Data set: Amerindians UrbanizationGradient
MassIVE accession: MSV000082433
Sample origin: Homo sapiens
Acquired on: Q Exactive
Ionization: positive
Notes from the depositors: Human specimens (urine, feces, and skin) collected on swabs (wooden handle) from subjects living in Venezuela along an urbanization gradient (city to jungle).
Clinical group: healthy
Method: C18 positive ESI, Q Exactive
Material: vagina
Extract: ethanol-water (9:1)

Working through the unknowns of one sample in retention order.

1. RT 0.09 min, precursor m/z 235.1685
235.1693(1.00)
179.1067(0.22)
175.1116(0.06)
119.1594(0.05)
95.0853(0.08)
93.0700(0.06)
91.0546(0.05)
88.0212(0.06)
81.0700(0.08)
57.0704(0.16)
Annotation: [M+H]+ of C15H22O2; probably 3,5-Ditert-butyl-4-hydroxybenzaldehyde, CC(C)(C)c1cc(C=O)cc(C(C)(C)C)c1O or a near isomer. Estimated probability 0.78.
Peak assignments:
- m/z 57.0704 C4H9+
- m/z 81.0700 C6H9+
- m/z 91.0546 C7H7+
- m/z 93.0700 C7H9+
- m/z 95.0853 C7H11+
- m/z 175.1116 C12H15O+ (loss of C3H8O)
- m/z 179.1067 C11H15O2+ (loss of C4H8)
- m/z 235.1693 precursor
Chance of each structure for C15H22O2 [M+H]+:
- 3,5-Ditert-butyl-4-hydroxybenzaldehyde, CC(C)(C)c1cc(C=O)cc(C(C)(C)C)c1O: 48%
- 3,5-Di-tert-butylsalicylaldehyde, CC(C)(C)c1cc(C=O)c(O)c(C(C)(C)C)c1: 9%
- something else: 43%

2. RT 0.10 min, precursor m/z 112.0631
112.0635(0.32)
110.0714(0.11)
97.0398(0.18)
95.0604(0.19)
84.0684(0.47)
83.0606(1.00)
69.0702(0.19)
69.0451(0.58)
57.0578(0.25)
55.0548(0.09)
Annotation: Neutral losses: CO to 84.0684. Low-mass fragments fit 97.0398 C4H5N2O+, 95.0604 C5H7N2+, 83.0606 C4H7N2+, 69.0451 C3H5N2+, 55.0548 C4H7+. No formula scored well. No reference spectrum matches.

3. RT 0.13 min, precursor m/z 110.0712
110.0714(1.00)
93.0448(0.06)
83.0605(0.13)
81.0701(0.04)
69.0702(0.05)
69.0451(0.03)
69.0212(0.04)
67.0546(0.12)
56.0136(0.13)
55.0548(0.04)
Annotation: Ion C5H8N3+, likely [M+H]+ of C5H7N3; structure open.

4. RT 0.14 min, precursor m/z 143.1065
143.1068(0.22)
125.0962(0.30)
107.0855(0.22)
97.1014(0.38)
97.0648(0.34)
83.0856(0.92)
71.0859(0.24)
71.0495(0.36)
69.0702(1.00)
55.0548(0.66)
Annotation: Ion C8H15O2+, likely [M+H]+ of C8H14O2; structure open. Estimated probability 0.81.
Peak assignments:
- m/z 55.0548 C4H7+ (loss of C4H8O2)
- m/z 69.0702 C5H9+ (loss of C3H6O2)
- m/z 71.0495 C4H7O+ (loss of C4H8O)
- m/z 71.0859 C5H11+ (loss of C3H4O2)
- m/z 83.0856 C6H11+ (loss of C2H4O2)
- m/z 97.0648 C6H9O+ (loss of C2H6O)
- m/z 97.1014 C7H13+ (loss of CH2O2)
- m/z 107.0855 C8H11+ (loss of 2 H2O)
- m/z 143.1068 precursor
Chance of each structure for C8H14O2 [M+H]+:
- CCCC1CCCC(=O)O1: 10%
- something else: 90%

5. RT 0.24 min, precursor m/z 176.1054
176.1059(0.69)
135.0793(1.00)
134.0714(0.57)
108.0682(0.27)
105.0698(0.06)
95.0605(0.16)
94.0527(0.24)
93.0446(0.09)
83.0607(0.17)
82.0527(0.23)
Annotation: Low-mass fragments fit 105.0698 C8H9+. No formula scored well. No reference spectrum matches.

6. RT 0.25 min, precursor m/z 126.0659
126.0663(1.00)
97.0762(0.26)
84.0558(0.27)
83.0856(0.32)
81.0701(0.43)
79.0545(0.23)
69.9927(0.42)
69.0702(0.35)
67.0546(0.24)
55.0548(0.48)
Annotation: The ion is C5H8N3O+. This scan alone may not settle the call.

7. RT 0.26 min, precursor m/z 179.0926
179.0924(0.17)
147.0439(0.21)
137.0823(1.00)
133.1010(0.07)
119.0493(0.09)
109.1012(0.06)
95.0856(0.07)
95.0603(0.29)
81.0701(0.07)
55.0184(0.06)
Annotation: Ion C8H11N4O+, likely [M+H]+ of C8H10N4O; structure open. This scan alone may not settle the call. Estimated probability 0.77.
Peak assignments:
- m/z 55.0184 C3H3O+
- m/z 81.0701 C6H9+ (loss of C2H2N4O)
- m/z 95.0603 C5H7N2+ (loss of C3H4N2O)
- m/z 137.0823 C6H9N4+ (loss of C2H2O)
- m/z 179.0924 precursor

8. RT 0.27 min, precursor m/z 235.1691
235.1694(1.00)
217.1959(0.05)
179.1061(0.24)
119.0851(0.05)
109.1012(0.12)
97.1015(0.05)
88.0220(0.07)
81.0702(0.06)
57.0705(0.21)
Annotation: [M+H]+ of C15H22O2; probably 3,5-Ditert-butyl-4-hydroxybenzaldehyde, CC(C)(C)c1cc(C=O)cc(C(C)(C)C)c1O or a near isomer. Estimated probability 0.80.
Peak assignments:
- m/z 57.0705 C4H9+
- m/z 81.0702 C6H9+
- m/z 97.1015 C7H13+
- m/z 109.1012 C8H13+
- m/z 119.0851 C9H11+
- m/z 179.1061 C11H15O2+ (loss of C4H8)
- m/z 235.1694 precursor
Chance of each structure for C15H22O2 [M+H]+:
- 3,5-Ditert-butyl-4-hydroxybenzaldehyde, CC(C)(C)c1cc(C=O)cc(C(C)(C)C)c1O: 49%
- 3,5-Di-tert-butylsalicylaldehyde, CC(C)(C)c1cc(C=O)c(O)c(C(C)(C)C)c1: 9%
- something else: 42%

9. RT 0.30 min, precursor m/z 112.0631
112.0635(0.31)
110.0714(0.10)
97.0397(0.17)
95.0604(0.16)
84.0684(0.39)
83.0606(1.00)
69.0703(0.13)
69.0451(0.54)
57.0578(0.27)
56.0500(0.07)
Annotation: Neutral losses: CO to 84.0684. Low-mass fragments fit 97.0397 C4H5N2O+, 95.0604 C5H7N2+, 83.0606 C4H7N2+, 69.0451 C3H5N2+, 56.0500 C3H6N+. No formula scored well. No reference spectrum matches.

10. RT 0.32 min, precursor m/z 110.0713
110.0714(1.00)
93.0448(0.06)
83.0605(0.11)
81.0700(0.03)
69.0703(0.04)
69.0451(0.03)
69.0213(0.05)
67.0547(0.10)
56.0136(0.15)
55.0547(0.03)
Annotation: Ion C5H8N3+, likely [M+H]+ of C5H7N3; structure open.

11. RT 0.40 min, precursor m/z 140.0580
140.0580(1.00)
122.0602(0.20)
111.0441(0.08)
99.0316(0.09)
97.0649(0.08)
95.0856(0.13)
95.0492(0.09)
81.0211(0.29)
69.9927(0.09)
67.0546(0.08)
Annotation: Low-mass fragments fit 67.0546 C5H7+. No formula scored well. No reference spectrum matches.

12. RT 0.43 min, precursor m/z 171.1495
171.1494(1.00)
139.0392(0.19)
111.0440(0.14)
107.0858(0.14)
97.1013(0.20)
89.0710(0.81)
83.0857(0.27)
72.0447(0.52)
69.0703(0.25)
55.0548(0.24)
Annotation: Tentatively 3-Cyclohexyl-1,1-dimethylurea, CN(C)C(=O)NC1CCCCC1 (C9H18N2O, [M+H]+). Estimated probability 0.58.
Peak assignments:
- m/z 55.0548 C4H7+
- m/z 69.0703 C5H9+
- m/z 72.0447 C3H6NO+ (loss of C6H13N)
- m/z 83.0857 C6H11+ (loss of C3H8N2O)
- m/z 89.0710 C3H9N2O+ (loss of C6H10)
- m/z 97.1013 C7H13+ (loss of C2H6N2O)
- m/z 107.0858 C8H11+ (loss of CH8N2O)
- m/z 171.1494 precursor
Chance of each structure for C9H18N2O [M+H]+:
- 3-Cyclohexyl-1,1-dimethylurea, CN(C)C(=O)NC1CCCCC1: 58%
- something else: 42%

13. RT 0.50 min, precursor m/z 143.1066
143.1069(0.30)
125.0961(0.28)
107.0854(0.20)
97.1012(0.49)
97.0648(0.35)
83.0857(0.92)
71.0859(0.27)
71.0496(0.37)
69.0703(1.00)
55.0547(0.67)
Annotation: Ion C8H15O2+, likely [M+H]+ of C8H14O2; structure open. Estimated probability 0.81.
Peak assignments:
- m/z 55.0547 C4H7+ (loss of C4H8O2)
- m/z 69.0703 C5H9+ (loss of C3H6O2)
- m/z 71.0496 C4H7O+ (loss of C4H8O)
- m/z 71.0859 C5H11+ (loss of C3H4O2)
- m/z 83.0857 C6H11+ (loss of C2H4O2)
- m/z 97.0648 C6H9O+ (loss of C2H6O)
- m/z 97.1012 C7H13+ (loss of CH2O2)
- m/z 107.0854 C8H11+ (loss of 2 H2O)
- m/z 143.1069 precursor
Chance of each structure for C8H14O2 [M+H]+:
- CCCC1CCCC(=O)O1: 10%
- something else: 90%

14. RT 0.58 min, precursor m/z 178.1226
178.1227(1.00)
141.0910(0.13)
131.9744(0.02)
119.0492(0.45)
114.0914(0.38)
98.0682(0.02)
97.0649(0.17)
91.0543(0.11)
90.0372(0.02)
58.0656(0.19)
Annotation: Tentatively trimethyl(phenacyl)azanium, C[N+](C)(C)CC(=O)c1ccccc1 (C11H16NO, [M]+). Estimated probability 0.66.
Peak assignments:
- m/z 58.0656 C3H8N+
- m/z 91.0543 C7H7+ (loss of C4H9NO)
- m/z 97.0649 C6H9O+ (loss of C5H7N)
- m/z 114.0914 C6H12NO+ (loss of C5H4)
- m/z 119.0492 C8H7O+ (loss of C3H9N)
- m/z 178.1227 precursor
Chance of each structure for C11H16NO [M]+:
- trimethyl(phenacyl)azanium, C[N+](C)(C)CC(=O)c1ccccc1: 66%
- something else: 34%

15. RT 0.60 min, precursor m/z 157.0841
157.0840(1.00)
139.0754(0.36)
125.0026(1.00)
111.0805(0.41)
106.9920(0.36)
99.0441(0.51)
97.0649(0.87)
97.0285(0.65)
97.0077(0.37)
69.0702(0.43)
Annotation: Ion formula probably C6H14NaO3+. This scan alone may not settle the call.

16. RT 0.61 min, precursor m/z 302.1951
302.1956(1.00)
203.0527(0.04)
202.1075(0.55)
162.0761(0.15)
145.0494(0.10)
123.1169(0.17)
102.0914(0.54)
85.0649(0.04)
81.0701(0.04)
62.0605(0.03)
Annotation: Tentatively CC1(C)CC(O)CC(C)(C)N1CCOC(=O)CCC(=O)O (C15H27NO5, [M+H]+). Estimated probability 0.51.
Peak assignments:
- m/z 62.0605 C2H8NO+
- m/z 81.0701 C6H9+
- m/z 85.0649 C5H9O+
- m/z 102.0914 C5H12NO+
- m/z 123.1169 C9H15+
- m/z 145.0494 C6H9O4+
- m/z 162.0761 C6H12NO4+
- m/z 202.1075 C9H16NO4+
- m/z 302.1956 precursor
Chance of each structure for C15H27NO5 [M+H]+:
- CC1(C)CC(O)CC(C)(C)N1CCOC(=O)CCC(=O)O: 51%
- something else: 49%

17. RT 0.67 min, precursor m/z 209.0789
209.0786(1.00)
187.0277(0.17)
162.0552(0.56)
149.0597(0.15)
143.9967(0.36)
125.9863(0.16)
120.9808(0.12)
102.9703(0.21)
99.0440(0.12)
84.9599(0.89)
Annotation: The ion is C9H14NaO4+. Another ion of the same compound would help confirm this. Much of the strong signal is not assigned to this ion.

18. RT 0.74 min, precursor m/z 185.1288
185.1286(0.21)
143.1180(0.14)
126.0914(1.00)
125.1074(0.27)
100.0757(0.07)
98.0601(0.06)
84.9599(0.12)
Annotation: Likely N-[3-(2-oxopyrrolidin-1-yl)propyl]acetamide, CC(=O)NCCCN1CCCC1=O (C9H16N2O2, [M+H]+). Likely class: Pyrrolidines. Estimated probability 0.74.
Peak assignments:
- m/z 98.0601 C5H8NO+ (loss of C4H9NO)
- m/z 100.0757 C5H10NO+ (loss of C4H7NO)
- m/z 126.0914 C7H12NO+ (loss of C2H5NO)
- m/z 143.1180 C7H15N2O+ (loss of C2H2O)
- m/z 185.1286 precursor
Chance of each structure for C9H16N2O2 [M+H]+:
- N-[3-(2-oxopyrrolidin-1-yl)propyl]acetamide, CC(=O)NCCCN1CCCC1=O: 74%
- something else: 26%

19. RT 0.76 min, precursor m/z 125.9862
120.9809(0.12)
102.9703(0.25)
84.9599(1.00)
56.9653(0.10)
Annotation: Reads as calcium adduct ion (CaC3H4NO2+). Estimated probability 0.65.

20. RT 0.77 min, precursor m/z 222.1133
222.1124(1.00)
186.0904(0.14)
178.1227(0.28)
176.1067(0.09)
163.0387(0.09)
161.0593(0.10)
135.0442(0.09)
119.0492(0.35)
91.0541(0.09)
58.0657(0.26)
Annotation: Ion C12H16NO3+, likely [M+H]+ of C12H15NO3; structure open. Estimated probability 0.76.
Peak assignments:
- m/z 58.0657 C3H8N+
- m/z 91.0541 C7H7+
- m/z 119.0492 C8H7O+
- m/z 135.0442 C8H7O2+ (loss of C4H9NO)
- m/z 161.0593 C10H9O2+ (loss of C2H7NO)
- m/z 163.0387 C9H7O3+ (loss of C3H9N)
- m/z 176.1067 C11H14NO+ (loss of CH2O2)
- m/z 178.1227 C11H16NO+ (loss of CO2)
- m/z 186.0904 C12H12NO+ (loss of 2 H2O)
- m/z 222.1124 precursor

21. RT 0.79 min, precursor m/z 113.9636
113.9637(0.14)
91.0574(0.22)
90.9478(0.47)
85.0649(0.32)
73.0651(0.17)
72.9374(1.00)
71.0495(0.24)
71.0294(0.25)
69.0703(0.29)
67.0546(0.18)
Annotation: Reads as iron adduct ion (FeC2H4NO+). This scan alone may not settle the call. Estimated probability 0.90.

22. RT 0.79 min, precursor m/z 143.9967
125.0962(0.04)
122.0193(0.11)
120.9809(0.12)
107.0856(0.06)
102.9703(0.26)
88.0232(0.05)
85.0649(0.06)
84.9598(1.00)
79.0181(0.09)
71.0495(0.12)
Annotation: Reads as calcium adduct ion (CaC3H6NO3+). Estimated probability 0.54.

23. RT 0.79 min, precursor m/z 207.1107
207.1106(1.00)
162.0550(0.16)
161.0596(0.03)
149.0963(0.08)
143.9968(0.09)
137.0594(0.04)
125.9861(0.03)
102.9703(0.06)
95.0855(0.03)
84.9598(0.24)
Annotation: Ion formula probably C9H16N2NaO2+. Another ion of the same compound would help confirm this.

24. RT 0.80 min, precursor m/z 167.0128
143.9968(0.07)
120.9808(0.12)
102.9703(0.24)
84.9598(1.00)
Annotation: Likely inorganic or metal-containing ion. Estimated probability 0.80.

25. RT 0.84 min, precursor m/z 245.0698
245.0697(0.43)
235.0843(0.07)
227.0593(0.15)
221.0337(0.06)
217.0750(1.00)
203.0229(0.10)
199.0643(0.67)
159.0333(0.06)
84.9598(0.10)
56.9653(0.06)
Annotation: Likely metal adduct ion. Estimated probability 0.85.

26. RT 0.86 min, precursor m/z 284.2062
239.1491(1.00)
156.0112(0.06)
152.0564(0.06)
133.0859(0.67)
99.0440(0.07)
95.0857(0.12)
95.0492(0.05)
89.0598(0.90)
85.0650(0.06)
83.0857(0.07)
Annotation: Tentatively 3,6,9,12,15-Pentaoxaheptadecan-1-ol, CCOCCOCCOCCOCCOCCO (C12H26O6, [M+NH4]+). Likely class: Organooxygen compounds. Estimated probability 0.51.
Peak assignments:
- m/z 83.0857 C6H11+
- m/z 85.0650 C5H9O+
- m/z 89.0598 C4H9O2+
- m/z 95.0492 C6H7O+
- m/z 95.0857 C7H11+
- m/z 99.0440 C5H7O2+
- m/z 152.0564 C4H10NO5+
- m/z 239.1491 C10H23O6+ (loss of C2H7N)
Chance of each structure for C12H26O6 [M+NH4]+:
- 3,6,9,12,15-Pentaoxaheptadecan-1-ol, CCOCCOCCOCCOCCOCCO: 51%
- something else: 49%

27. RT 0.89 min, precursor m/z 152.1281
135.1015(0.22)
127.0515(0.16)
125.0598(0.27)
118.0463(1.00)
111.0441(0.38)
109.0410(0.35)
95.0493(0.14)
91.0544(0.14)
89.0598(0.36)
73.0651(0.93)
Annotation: The ion is C6H18NO3+. Much of the strong signal is not assigned to this ion.

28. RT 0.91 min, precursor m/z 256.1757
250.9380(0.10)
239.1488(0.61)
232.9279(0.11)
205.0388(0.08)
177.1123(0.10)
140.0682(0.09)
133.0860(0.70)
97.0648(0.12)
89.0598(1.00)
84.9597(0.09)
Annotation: Likely pentaethylene glycol, OCCOCCOCCOCCOCCO (C10H22O6, [M+NH4]+). Likely class: Organooxygen compounds. Estimated probability 0.87.
Peak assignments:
- m/z 89.0598 C4H9O2+
- m/z 97.0648 C6H9O+
- m/z 177.1123 C8H17O4+ (loss of C2H9NO2)
- m/z 239.1488 C10H23O6+ (loss of NH3)
Chance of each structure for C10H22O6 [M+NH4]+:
- pentaethylene glycol, OCCOCCOCCOCCOCCO: 87%
- something else: 13%

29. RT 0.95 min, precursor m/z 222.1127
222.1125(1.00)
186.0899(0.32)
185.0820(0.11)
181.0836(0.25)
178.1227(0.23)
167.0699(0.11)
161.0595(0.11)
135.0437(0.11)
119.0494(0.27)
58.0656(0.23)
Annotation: Ion formula probably C12H16NO3+. Estimated probability 0.77.
Peak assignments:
- m/z 58.0656 C3H8N+
- m/z 119.0494 C8H7O+
- m/z 135.0437 C8H7O2+ (loss of C4H9NO)
- m/z 161.0595 C10H9O2+ (loss of C2H7NO)
- m/z 167.0699 C9H11O3+ (loss of C3H5N)
- m/z 178.1227 C11H16NO+ (loss of CO2)
- m/z 222.1125 precursor

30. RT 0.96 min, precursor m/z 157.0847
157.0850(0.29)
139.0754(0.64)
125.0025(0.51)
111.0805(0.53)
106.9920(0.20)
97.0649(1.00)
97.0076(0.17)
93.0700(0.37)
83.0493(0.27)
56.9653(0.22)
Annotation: Ion C8H13O3+, likely [M+H]+ of C8H12O3; structure open. Estimated probability 0.87.
Peak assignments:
- m/z 83.0493 C5H7O+ (loss of C3H6O2)
- m/z 93.0700 C7H9+ (loss of CH2O2 + H2O)
- m/z 97.0649 C6H9O+ (loss of C2H4O2)
- m/z 111.0805 C7H11O+ (loss of CH2O2)
- m/z 139.0754 C8H11O2+ (loss of H2O)
- m/z 157.0850 precursor
Chance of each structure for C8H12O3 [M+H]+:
- 6-(2-oxopropyl)oxan-2-one, CC(=O)CC1CCCC(=O)O1: 14%
- 5-butanoyloxolan-2-one, CCCC(=O)C1CCC(=O)O1: 8%
- 3-(3-oxobutyl)oxolan-2-one, CC(=O)CCC1CCOC1=O: 4%
- something else: 74%

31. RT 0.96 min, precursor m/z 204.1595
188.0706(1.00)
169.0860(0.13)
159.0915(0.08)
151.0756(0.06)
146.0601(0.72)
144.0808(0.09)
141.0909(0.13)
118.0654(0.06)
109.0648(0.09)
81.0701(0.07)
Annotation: Ion formula probably C10H22NO3+. This scan alone may not settle the call. Much of the strong signal is not assigned to this ion.

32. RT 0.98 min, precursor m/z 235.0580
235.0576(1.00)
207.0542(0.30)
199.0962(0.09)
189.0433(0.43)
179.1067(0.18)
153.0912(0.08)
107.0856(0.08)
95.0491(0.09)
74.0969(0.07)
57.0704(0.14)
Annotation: Ion formula probably C10H12NaO5+. Another ion of the same compound would help confirm this.

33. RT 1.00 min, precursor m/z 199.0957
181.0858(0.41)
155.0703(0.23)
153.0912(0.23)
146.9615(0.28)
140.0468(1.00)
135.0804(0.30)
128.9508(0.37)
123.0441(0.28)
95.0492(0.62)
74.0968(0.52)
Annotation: Ion C10H15O4+, likely [M+H]+ of C10H14O4; structure open. This scan alone may not settle the call. Estimated probability 0.88.
Peak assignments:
- m/z 95.0492 C6H7O+
- m/z 123.0441 C7H7O2+ (loss of C3H8O2)
- m/z 135.0804 C9H11O+ (loss of CH2O2 + H2O)
- m/z 140.0468 C7H8O3+•
- m/z 153.0912 C9H13O2+ (loss of CH2O2)
- m/z 155.0703 C8H11O3+ (loss of C2H4O)
- m/z 181.0858 C10H13O3+ (loss of H2O)

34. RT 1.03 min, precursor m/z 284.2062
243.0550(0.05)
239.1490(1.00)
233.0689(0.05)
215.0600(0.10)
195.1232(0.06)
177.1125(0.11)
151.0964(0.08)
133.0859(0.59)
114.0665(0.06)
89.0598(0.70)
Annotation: Tentatively 3,6,9,12,15-Pentaoxaheptadecan-1-ol, CCOCCOCCOCCOCCOCCO (C12H26O6, [M+NH4]+). Likely class: Organooxygen compounds. Estimated probability 0.53.
Peak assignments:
- m/z 89.0598 C4H9O2+
- m/z 151.0964 C6H15O4+
- m/z 195.1232 C8H19O5+ (loss of C4H11NO)
- m/z 239.1490 C10H23O6+ (loss of C2H7N)
Chance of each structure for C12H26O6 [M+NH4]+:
- 3,6,9,12,15-Pentaoxaheptadecan-1-ol, CCOCCOCCOCCOCCOCCO: 53%
- something else: 47%
